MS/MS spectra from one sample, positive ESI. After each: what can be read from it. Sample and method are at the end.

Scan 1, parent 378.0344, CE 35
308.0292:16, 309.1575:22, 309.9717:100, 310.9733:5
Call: Reads as inorganic or metal-containing ion. This scan alone may not settle the call. Eluted at 35.3 min.

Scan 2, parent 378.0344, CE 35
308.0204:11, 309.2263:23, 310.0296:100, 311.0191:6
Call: Reads as inorganic or metal-containing ion. This scan alone may not settle the call. Eluted at 35.2 min.

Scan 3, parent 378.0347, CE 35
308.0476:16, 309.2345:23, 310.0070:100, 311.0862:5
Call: Reads as inorganic or metal-containing ion. This scan alone may not settle the call. Eluted at 35.3 min.

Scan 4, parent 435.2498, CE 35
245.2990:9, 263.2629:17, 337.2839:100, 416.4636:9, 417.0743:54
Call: Tentative composition C21H40O7P+. This scan alone may not settle the call. Much of the strong signal is not assigned to this ion. Eluted at 35.3 min.

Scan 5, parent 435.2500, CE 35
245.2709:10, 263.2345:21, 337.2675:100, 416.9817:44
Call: Tentative composition C21H40O7P+. This scan alone may not settle the call. Much of the strong signal is not assigned to this ion. Eluted at 35.3 min.

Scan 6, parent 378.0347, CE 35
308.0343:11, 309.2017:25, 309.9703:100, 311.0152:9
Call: Reads as inorganic or metal-containing ion. This scan alone may not settle the call. Eluted at 35.4 min.

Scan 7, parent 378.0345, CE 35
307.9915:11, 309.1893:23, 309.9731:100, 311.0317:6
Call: Reads as inorganic or metal-containing ion. This scan alone may not settle the call. Eluted at 35.3 min.

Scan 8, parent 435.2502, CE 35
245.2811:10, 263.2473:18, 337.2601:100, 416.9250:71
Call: Tentative composition C21H40O7P+. This scan alone may not settle the call. Eluted at 35.3 min.

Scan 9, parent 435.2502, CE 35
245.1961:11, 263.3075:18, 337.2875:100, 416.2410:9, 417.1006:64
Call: Tentative composition C21H40O7P+. This scan alone may not settle the call. Much of the strong signal is not assigned to this ion. Eluted at 35.4 min.

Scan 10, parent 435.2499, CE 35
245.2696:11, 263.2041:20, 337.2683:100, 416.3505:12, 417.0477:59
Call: Tentative composition C21H40O7P+. This scan alone may not settle the call. Much of the strong signal is not assigned to this ion. Eluted at 35.2 min.

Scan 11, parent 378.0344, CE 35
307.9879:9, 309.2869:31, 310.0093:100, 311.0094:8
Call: Reads as inorganic or metal-containing ion. This scan alone may not settle the call. Eluted at 35.2 min.

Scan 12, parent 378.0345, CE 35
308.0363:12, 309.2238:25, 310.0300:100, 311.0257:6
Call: Reads as inorganic or metal-containing ion. This scan alone may not settle the call. Eluted at 35.2 min.

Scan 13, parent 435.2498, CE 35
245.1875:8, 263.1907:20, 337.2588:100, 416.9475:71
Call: Tentative composition C21H40O7P+. This scan alone may not settle the call. Eluted at 35.2 min.

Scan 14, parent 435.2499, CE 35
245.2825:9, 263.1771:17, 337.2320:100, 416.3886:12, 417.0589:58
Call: Probably LPA 18:2, C21H39O7P, as [M+H]+. This scan alone may not settle the call. Eluted at 35.2 min.
Fragment ions: 263.1771 = C13H28O3P+

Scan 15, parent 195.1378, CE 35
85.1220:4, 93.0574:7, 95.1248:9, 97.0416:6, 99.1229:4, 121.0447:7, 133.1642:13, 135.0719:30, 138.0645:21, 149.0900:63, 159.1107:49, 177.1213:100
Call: Tentative composition C12H19O2+. The call may need more than this one scan. Much of the strong signal is not assigned to this ion. Eluted at 35.4 min.

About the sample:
Listed for the study as a whole: Jatropha curcas, blank sample
Instrument: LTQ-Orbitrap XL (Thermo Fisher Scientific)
Sample metadata: tissue: fruit; dev stage: stage 1 (female flower-buds); isolate: KDRI2022_SE15_JC0001; organism: Jatropha curcas
Data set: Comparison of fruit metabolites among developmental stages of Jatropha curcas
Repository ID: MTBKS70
